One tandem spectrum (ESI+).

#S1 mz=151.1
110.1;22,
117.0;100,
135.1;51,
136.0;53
Tentative composition C6H7N4O+. RT = 81 s

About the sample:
Listed for the study as a whole: Acropora, Porites
Mass spectrometer: maXis
Extract: 70% methanol
Method: maXis qTOF positive mode
Setting: Malden island
Material: coral or algae tissue disc
Transect sample: B
Project: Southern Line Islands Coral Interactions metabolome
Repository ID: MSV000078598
